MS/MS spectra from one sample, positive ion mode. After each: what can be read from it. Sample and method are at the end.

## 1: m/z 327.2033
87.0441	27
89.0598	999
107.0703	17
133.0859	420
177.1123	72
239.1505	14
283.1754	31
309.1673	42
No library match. Ranked ion formulas (unconfirmed): C15H27N4O4+, score 0.10. Small ions: 133.0859 C6H13O3+, 89.0598 C4H9O2+. Elutes at 115 s.

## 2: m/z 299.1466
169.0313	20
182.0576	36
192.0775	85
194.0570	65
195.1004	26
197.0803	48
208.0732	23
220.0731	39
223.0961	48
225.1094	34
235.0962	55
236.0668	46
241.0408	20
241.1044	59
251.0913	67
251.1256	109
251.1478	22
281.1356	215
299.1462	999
The ion is C13H24NaO6+. This scan alone may not settle the call. Elutes at 116 s.

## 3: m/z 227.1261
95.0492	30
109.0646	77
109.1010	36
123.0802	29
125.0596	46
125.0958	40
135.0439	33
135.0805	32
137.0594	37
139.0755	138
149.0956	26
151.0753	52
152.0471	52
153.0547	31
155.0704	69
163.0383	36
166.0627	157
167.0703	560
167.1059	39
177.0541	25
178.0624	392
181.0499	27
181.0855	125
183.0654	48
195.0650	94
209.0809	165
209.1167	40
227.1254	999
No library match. No confident formula. Neutral losses: C2H6O to 181.0855. Small ions: 155.0704 C8H11O3+, 153.0547 C8H9O3+, 139.0755 C8H11O2+, 135.0805 C9H11O+, 125.0958 C8H13O+, 125.0596 C7H9O2+, 123.0802 C8H11O+, 109.1010 C8H13+, 109.0646 C7H9O+, 95.0492 C6H7O+. Elutes at 116 s.

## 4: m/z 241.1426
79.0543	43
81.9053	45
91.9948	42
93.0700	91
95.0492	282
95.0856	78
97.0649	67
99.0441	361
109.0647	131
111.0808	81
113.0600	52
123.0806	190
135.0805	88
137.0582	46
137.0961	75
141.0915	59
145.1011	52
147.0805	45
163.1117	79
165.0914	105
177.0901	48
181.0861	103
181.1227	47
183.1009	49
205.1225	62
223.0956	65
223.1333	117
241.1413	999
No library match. Ranked ion formulas (unconfirmed): C13H21O4+, score 0.88. Assuming C13H21O4+: assigned ions: 223.1333 C13H19O3+, 205.1225 C13H17O2+, 183.1009 C10H15O3+, 181.1227 C11H17O2+, 181.0861 C10H13O3+, 177.0901 C11H13O2+, 165.0914 C10H13O2+, 163.1117 C11H15O+, 147.0805 C10H11O+, 145.1011 C11H13+, 141.0915 C8H13O2+, 137.0961 C9H13O+, 135.0805 C9H11O+, 123.0806 C8H11O+, 113.0600 C6H9O2+, 111.0808 C7H11O+, 109.0647 C7H9O+, 99.0441 C5H7O2+, 97.0649 C6H9O+, 95.0856 C7H11+, 95.0492 C6H7O+, 93.0700 C7H9+, 79.0543 C6H7+. Neutral losses: 2 H2O to 205.1225, C2H4O2 to 181.1227, C6H10O4 to 95.0856. Elutes at 125 s.

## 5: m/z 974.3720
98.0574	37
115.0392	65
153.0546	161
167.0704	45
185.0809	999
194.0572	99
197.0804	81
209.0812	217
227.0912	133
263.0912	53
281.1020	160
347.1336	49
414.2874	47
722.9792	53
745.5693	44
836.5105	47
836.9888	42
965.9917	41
Best ion formula, uncertain: C40H64NO26+. Elutes at 129 s.
Peaks: 115.0392 C5H7O3+; 153.0546 C8H9O3+; 167.0704 C9H11O3+; 185.0809 C9H13O4+; 197.0804 C10H13O4+; 209.0812 C11H13O4+; 227.0912 C11H15O5+; 263.0912 C14H15O5+; 281.1020 C14H17O6+; 347.1336 C15H23O9+

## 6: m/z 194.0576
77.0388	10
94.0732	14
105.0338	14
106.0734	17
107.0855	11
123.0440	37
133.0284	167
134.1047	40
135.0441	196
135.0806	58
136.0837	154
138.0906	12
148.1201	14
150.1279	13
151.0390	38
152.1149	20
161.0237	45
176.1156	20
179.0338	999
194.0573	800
Likely calcium adduct ion: CaC4H14N2O4+. Elutes at 130 s.

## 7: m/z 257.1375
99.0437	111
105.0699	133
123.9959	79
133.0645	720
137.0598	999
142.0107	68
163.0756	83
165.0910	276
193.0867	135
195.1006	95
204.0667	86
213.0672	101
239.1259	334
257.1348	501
[M+H]+ of C13H20O5; best candidate, uncertain: 2-[4-(3-Hydroxypropyl)-2-methoxyphenoxy]-1,3-propanediol, COc1cc(CCCO)ccc1OC(CO)CO. Elutes at 130 s.
Possible structures for C13H20O5 [M+H]+ (probability): 2-[4-(3-Hydroxypropyl)-2-methoxyphenoxy]-1,3-propanediol, COc1cc(CCCO)ccc1OC(CO)CO: 0.64; other: 0.36
Peaks: 99.0437 C5H7O2+; 105.0699 C8H9+; 133.0645 C9H9O+; 137.0598 C8H9O2+; 163.0756 C10H11O2+ loss of C3H10O3; 165.0910 C10H13O2+ loss of C3H8O3; 193.0867 C11H13O3+ loss of C2H8O2

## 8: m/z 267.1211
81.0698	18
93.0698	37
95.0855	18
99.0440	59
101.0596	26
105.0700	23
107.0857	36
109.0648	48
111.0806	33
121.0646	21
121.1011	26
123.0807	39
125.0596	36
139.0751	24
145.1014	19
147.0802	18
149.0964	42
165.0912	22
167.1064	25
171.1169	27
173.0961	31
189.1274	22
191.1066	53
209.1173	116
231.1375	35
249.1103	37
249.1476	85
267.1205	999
Ion C12H20NaO5+, likely [M+Na]+ of C12H20O5; structure open. Elutes at 135 s.
Peaks: 81.0698 C6H9+; 93.0698 C7H9+; 95.0855 C7H11+; 99.0440 C5H7O2+; 101.0596 C5H9O2+; 105.0700 C8H9+; 107.0857 C8H11+; 109.0648 C7H9O+; 111.0806 C7H11O+; 121.0646 C8H9O+; 121.1011 C9H13+; 123.0807 C8H11O+; 125.0596 C7H9O2+; 139.0751 C8H11O2+; 145.1014 C11H13+; 147.0802 C10H11O+; 149.0964 C10H13O+; 165.0912 C10H13O2+; 167.1064 C10H15O2+; 173.0961 C12H13O+ loss of H7NaO4; 191.1066 C12H15O2+ loss of H5NaO3; 209.1173 C12H17O3+ loss of H3NaO2; 249.1103 C12H18NaO4+ loss of H2O; 267.1205 C12H20NaO5+ (precursor)

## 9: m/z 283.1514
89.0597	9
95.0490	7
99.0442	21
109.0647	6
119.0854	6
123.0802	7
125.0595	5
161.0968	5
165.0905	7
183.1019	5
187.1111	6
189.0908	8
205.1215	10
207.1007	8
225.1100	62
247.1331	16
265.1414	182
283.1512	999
Ion C13H24NaO5+, likely [M+Na]+ of C13H24O5; structure open. Elutes at 138 s.
Peaks: 89.0597 C4H9O2+; 99.0442 C5H7O2+; 205.1215 C13H17O2+ loss of H7NaO3; 225.1100 C10H18NaO4+ loss of C3H6O; 265.1414 C13H22NaO4+ loss of H2O; 283.1512 C13H24NaO5+ (precursor)

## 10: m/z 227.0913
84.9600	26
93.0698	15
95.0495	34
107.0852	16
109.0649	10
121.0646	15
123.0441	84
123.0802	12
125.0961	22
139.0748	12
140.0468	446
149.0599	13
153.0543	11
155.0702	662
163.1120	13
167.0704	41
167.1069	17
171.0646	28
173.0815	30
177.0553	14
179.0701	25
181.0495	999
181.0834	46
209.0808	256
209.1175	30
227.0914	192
Tentatively COc1cc(C(=O)CCO)cc(OC)c1O or a related isomer (C11H14O5, [M+H]+). Likely class: Organooxygen compounds. Elutes at 139 s.
Possible structures for C11H14O5 [M+H]+ (probability): COc1cc(C(=O)CCO)cc(OC)c1O: 0.40; other: 0.60
Peaks: 123.0441 C7H7O2+; 140.0468 C7H8O3+•; 155.0702 C8H11O3+ loss of C3H4O2; 167.0704 C9H11O3+ loss of C2H4O2; 181.0495 C9H9O4+ loss of C2H6O; 209.0808 C11H13O4+ loss of H2O; 227.0914 C11H15O5+ (precursor)

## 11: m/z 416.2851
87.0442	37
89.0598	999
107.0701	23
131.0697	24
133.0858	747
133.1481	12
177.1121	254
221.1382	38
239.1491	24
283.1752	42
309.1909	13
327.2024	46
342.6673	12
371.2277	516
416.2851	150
Ion C18H42NO9+, likely [M+NH4]+ of C18H38O9; structure open. Likely class: Organooxygen compounds. Elutes at 140 s.
Possible structures for C18H38O9 [M+NH4]+ (probability): 3,6,9,12,15,18,21,24-octaoxahexacosan-1-ol, CCOCCOCCOCCOCCOCCOCCOCCOCCO: 0.41; other: 0.59
Peaks: 89.0598 C4H9O2+; 133.0858 C6H13O3+; 177.1121 C8H17O4+; 283.1752 C12H27O7+; 327.2024 C14H31O8+ loss of C4H11NO; 371.2277 C16H35O9+ loss of C2H7N; 416.2851 C18H42NO9+ (precursor)

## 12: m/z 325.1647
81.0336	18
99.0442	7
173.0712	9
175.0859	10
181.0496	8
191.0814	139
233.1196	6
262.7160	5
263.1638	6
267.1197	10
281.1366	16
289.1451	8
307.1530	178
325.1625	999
Reads as metal adduct ion. Elutes at 141 s.

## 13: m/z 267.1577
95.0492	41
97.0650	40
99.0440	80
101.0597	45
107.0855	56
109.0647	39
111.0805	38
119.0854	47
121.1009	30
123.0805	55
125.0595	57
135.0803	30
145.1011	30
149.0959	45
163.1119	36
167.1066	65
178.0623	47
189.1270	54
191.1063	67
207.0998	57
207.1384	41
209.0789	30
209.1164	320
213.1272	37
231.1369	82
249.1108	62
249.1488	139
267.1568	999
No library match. No confident formula. Neutral losses: 2 H2O to 231.1369, 3 H2O to 213.1272. Small ions: 163.1119 C11H15O+, 149.0959 C10H13O+, 145.1011 C11H13+, 135.0803 C9H11O+, 125.0595 C7H9O2+, 123.0805 C8H11O+, 121.1009 C9H13+, 119.0854 C9H11+, 111.0805 C7H11O+, 109.0647 C7H9O+, 107.0855 C8H11+, 101.0597 C5H9O2+, 99.0440 C5H7O2+, 97.0650 C6H9O+, 95.0492 C6H7O+. Elutes at 142 s.

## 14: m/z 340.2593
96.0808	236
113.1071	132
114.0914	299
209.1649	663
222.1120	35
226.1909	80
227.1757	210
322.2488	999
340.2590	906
Likely O=C1CCCCCNC(=O)CCCCCNC(=O)CCCCCN1 (C18H33N3O3, [M+H]+). Likely class: Lactams. Elutes at 142 s.
Possible structures for C18H33N3O3 [M+H]+ (probability): O=C1CCCCCNC(=O)CCCCCNC(=O)CCCCCN1: 0.75; other: 0.25
Peaks: 96.0808 C6H10N+; 113.1071 C6H13N2+; 114.0914 C6H12NO+; 209.1649 C12H21N2O+; 226.1909 C12H24N3O+; 227.1757 C12H23N2O2+; 322.2488 C18H32N3O2+ loss of H2O; 340.2590 C18H34N3O3+ (precursor)

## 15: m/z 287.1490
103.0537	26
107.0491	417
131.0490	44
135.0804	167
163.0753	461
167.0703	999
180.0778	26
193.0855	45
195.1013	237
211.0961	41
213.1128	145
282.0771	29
[M+H]+ of C14H22O6; best candidate, uncertain: COc1cc(CCCO)cc(OC)c1OC(CO)CO. Likely class: Benzene and substituted derivatives. Elutes at 144 s.
Possible structures for C14H22O6 [M+H]+ (probability): COc1cc(CCCO)cc(OC)c1OC(CO)CO: 0.68; other: 0.32
Peaks: 107.0491 C7H7O+; 131.0490 C9H7O+; 135.0804 C9H11O+; 167.0703 C9H11O3+; 193.0855 C11H13O3+ loss of C3H10O3; 195.1013 C11H15O3+ loss of C3H8O3; 211.0961 C11H15O4+ loss of C3H8O2; 213.1128 C11H17O4+ loss of C3H6O2

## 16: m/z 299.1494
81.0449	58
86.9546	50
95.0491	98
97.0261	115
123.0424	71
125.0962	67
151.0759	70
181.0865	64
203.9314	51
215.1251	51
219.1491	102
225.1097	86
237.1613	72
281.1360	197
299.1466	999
Best ion formula, uncertain: C13H24NaO6+. Elutes at 145 s.
Peaks: 95.0491 C6H7O+; 97.0261 C3H6NaO2+; 123.0424 C5H8NaO2+; 125.0962 C8H13O+; 151.0759 C9H11O2+; 181.0865 C10H13O3+; 215.1251 C9H20NaO4+ loss of C4H4O2; 225.1097 C10H18NaO4+ loss of C3H6O2; 281.1360 C13H22NaO5+ loss of H2O; 299.1466 C13H24NaO6+ (precursor)

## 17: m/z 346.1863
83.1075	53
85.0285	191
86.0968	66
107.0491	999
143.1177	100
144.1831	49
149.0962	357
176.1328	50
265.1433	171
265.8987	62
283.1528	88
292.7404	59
Tentatively Rhododendrin, CC(CCc1ccc(O)cc1)OC1OC(CO)C(O)C(O)C1O or a related isomer (C16H24O7, [M+NH4]+). Elutes at 149 s.
Possible structures for C16H24O7 [M+NH4]+ (probability): Rhododendrin, CC(CCc1ccc(O)cc1)OC1OC(CO)C(O)C(O)C1O: 0.57; CC(O)CCc1ccc(OC2OC(CO)C(O)C(O)C2O)cc1: 0.12; other: 0.31
Peaks: 85.0285 C4H5O2+; 107.0491 C7H7O+; 149.0962 C10H13O+; 265.1433 C15H21O4+ loss of CH7NO3

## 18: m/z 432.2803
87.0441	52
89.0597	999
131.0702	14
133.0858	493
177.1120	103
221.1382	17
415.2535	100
Likely Nonaethylene glycol, OCCOCCOCCOCCOCCOCCOCCOCCOCCO (C18H38O10, [M+NH4]+). Likely class: Organooxygen compounds. Elutes at 151 s.
Possible structures for C18H38O10 [M+NH4]+ (probability): Nonaethylene glycol, OCCOCCOCCOCCOCCOCCOCCOCCOCCO: 0.88; other: 0.12
Peaks: 87.0441 C4H7O2+; 89.0597 C4H9O2+; 133.0858 C6H13O3+; 177.1120 C8H17O4+; 415.2535 C18H39O10+ loss of NH3

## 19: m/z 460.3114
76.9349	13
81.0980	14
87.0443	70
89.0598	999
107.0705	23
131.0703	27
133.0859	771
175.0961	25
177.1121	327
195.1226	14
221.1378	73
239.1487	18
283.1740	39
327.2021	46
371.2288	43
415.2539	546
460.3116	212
[M+NH4]+ of C20H42O10; best candidate, uncertain: PEG-10EO, CCOCCOCCOCCOCCOCCOCCOCCOCCOCCO. Elutes at 151 s.
Possible structures for C20H42O10 [M+NH4]+ (probability): PEG-10EO, CCOCCOCCOCCOCCOCCOCCOCCOCCOCCO: 0.55; other: 0.45
Peaks: 87.0443 C4H7O2+; 89.0598 C4H9O2+; 133.0859 C6H13O3+; 177.1121 C8H17O4+; 221.1378 C10H21O5+; 327.2021 C14H31O8+; 371.2288 C16H35O9+ loss of C4H11NO; 415.2539 C18H39O10+ loss of C2H7N; 460.3116 C20H46NO10+ (precursor)

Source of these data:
Source given for the study: Homo sapiens
Mass spectrometer: Q Exactive
Preparation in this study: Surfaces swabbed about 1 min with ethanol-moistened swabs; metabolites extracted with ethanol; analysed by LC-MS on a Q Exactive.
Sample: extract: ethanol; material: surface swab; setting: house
Study: Homechem LCMS data
Tags: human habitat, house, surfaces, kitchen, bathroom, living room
